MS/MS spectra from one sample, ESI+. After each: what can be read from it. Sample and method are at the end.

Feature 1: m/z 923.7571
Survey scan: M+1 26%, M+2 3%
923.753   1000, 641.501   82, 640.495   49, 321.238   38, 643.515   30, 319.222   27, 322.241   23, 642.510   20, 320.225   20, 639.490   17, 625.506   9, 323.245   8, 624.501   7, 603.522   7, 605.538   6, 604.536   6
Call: Tentative composition C57H102NaO7+. The selected precursor is its M+2 isotope peak. It comes off at 14.0 min. CE 27.

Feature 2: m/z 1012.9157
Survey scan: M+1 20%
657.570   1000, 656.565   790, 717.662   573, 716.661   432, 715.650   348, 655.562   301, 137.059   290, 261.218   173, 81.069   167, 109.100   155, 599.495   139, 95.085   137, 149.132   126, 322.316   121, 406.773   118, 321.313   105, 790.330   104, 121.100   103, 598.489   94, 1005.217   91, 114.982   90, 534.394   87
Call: Tentative composition C65H120NO6+. The selected precursor is its M+2 isotope peak. It comes off at 15.8 min. CE 27.

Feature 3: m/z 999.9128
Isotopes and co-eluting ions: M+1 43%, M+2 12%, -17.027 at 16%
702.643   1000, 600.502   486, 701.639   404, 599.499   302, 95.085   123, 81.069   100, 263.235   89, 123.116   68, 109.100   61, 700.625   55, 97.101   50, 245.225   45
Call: Composition C64H120NO6+; not identified further. The selected precursor is its M+1 isotope peak. It comes off at 15.9 min. CE 27.

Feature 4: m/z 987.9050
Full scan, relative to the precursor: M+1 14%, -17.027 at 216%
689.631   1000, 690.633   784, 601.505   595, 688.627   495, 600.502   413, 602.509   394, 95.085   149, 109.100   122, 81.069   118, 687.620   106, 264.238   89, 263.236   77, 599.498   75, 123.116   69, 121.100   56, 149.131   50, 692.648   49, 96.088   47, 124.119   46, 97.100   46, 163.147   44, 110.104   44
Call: Composition C62H119N2O6+; not identified further. This ion alone may not settle the call. Confidence 0.97. It comes off at 15.8 min. CE 27.
Peak formulas, by exact mass: m/z 81.069 C6H9+; m/z 95.085 C7H11+; m/z 97.100 C7H13+; m/z 109.100 C8H13+; m/z 121.100 C9H13+; m/z 123.116 C9H15+; m/z 149.131 C11H17+; m/z 163.147 C12H19+; m/z 263.236 C18H31O+; m/z 602.509 C38H68NO4+; m/z 687.620 C40H83N2O6+; m/z 690.633 C44H84NO4+

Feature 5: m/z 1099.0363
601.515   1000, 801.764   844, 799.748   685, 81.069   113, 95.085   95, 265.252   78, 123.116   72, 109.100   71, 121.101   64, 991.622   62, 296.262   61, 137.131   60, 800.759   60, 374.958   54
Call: Composition C71H136NO6+; not identified further. Class: Glycerolipids. Confidence 0.99. It comes off at 17.2 min. CE 27.
Peak formulas, by exact mass: m/z 81.069 C6H9+; m/z 95.085 C7H11+; m/z 109.100 C8H13+; m/z 121.101 C9H13+; m/z 123.116 C9H15+; m/z 137.131 C10H17+; m/z 265.252 C18H33O+; m/z 799.748 C53H99O4+; m/z 801.764 C53H101O4+

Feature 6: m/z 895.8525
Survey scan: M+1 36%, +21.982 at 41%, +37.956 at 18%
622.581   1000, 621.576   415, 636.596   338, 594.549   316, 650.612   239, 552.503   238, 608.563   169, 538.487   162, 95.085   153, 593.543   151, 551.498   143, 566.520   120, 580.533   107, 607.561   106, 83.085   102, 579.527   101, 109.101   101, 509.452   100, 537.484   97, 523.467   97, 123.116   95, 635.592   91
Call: Composition C56H112NO6+; not identified further. The selected precursor is its M+1 isotope peak. It comes off at 15.9 min. CE 27.

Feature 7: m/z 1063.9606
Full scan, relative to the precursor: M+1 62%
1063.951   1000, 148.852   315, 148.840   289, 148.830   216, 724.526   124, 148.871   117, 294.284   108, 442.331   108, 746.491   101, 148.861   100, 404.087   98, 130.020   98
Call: Composition C68H128NaO6+; not identified further. This ion alone may not settle the call. Some main peaks are unassigned, so the spectrum may be mixed. It comes off at 17.3 min. CE 27.

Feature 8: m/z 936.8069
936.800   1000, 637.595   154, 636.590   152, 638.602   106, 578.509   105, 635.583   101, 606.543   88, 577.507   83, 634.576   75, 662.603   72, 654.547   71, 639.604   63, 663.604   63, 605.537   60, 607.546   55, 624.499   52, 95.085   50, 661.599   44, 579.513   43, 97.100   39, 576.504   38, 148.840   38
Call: Tentative composition C59H108NaO6+. The selected precursor is its M+1 isotope peak. The spectrum may be mixed. It comes off at 15.8 min. CE 27.

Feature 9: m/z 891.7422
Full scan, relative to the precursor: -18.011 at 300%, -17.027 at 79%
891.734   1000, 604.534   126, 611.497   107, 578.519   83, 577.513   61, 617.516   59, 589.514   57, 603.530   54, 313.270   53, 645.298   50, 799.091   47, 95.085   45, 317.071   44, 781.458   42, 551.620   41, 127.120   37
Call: Tentative composition C56H100NaO6+. This ion alone may not settle the call. It comes off at 14.8 min. CE 27.

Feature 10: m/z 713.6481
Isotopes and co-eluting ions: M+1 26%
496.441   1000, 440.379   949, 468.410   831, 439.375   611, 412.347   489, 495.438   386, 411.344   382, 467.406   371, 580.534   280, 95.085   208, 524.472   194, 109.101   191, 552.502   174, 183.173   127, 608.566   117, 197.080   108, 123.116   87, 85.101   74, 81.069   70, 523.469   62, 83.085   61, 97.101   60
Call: Composition C43H86NO6+; not identified further. The selected precursor is its M+1 isotope peak. It comes off at 14.0 min. CE 27.

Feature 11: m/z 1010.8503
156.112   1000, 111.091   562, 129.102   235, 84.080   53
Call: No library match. No formula scored well. Fragments with one fitting formula: 156.112 C7H14N3O+, 129.102 C6H13N2O+, 111.091 C6H11N2+, 84.080 C5H10N+. It comes off at 14.6 min. CE 27.

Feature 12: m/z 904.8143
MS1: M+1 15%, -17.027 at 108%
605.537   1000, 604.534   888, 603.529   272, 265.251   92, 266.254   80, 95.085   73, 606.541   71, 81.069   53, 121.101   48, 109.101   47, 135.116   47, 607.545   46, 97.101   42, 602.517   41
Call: Tentative composition C57H108NO6+. The selected precursor is its M+2 isotope peak. It comes off at 15.0 min. CE 27.

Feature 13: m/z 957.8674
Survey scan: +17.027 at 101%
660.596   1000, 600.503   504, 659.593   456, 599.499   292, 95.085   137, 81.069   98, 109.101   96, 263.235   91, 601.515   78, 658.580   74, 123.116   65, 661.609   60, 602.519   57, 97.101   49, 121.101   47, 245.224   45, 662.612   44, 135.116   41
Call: Composition C61H114NO6+; not identified further. The selected precursor is its M+1 isotope peak. It comes off at 15.8 min. CE 27.

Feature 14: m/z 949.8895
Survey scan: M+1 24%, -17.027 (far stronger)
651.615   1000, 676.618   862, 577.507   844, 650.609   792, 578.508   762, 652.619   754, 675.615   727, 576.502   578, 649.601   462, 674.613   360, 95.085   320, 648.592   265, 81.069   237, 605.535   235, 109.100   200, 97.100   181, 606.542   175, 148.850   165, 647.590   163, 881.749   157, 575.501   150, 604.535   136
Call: Composition C59H117N2O6+; not identified further. This ion alone may not settle the call. Confidence 0.98. It comes off at 15.9 min. CE 27.
Peak formulas, by exact mass: m/z 81.069 C6H9+; m/z 95.085 C7H11+; m/z 97.100 C7H13+; m/z 109.100 C8H13+; m/z 605.535 C38H71NO4+•; m/z 606.542 C38H72NO4+; m/z 647.590 C37H79N2O6+; m/z 652.619 C41H82NO4+; m/z 675.615 C43H81NO4+•; m/z 676.618 C43H82NO4+

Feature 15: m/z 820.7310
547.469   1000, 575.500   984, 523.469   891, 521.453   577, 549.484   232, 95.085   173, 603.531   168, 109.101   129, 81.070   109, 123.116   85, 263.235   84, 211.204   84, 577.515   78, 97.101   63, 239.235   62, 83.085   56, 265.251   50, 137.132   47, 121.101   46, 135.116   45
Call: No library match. No formula scored well. Fragments with one fitting formula: 123.116 C9H15+, 109.101 C8H13+, 97.101 C7H13+, 95.085 C7H11+, 83.085 C6H11+, 81.070 C6H9+. It comes off at 14.5 min. CE 27.

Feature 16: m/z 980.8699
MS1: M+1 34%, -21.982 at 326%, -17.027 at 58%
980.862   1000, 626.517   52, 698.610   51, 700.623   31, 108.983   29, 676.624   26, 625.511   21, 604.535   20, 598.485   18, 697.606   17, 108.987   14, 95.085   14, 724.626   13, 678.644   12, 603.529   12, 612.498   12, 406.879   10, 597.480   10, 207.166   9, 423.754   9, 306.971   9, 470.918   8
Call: Tentative composition C62H116NaO6+. The selected precursor is its M+1 isotope peak. It comes off at 16.2 min. CE 27.

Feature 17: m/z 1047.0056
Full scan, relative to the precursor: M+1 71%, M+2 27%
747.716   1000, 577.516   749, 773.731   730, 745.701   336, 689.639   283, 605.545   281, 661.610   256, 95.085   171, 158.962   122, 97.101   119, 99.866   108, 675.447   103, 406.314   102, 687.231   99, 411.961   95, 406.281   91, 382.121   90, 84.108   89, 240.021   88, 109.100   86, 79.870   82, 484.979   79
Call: Ion C67H132NO6+, likely [M+NH4]+ of C67H128O6; structure open. Confidence 0.77. It comes off at 17.5 min. CE 27.
Peak formulas, by exact mass: m/z 95.085 C7H11+; m/z 97.101 C7H13+; m/z 109.100 C8H13+; m/z 406.314 C21H44NO6+; m/z 577.516 C37H69O4+; m/z 605.545 C39H73O4+; m/z 661.610 C43H81O4+; m/z 689.639 C45H85O4+; m/z 745.701 C49H93O4+; m/z 747.716 C49H95O4+; m/z 773.731 C51H97O4+

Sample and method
Organism or sample type: Helicoverpa armigera
Mass spectrometer: Thermo Fusion Tribrid Orbitrap
Sample: material: whole larvae; method: positive mode; treatment: artificial diet (control); medium: artificial diet; time: early response (0.5-6 h); sample source: Early
Dataset: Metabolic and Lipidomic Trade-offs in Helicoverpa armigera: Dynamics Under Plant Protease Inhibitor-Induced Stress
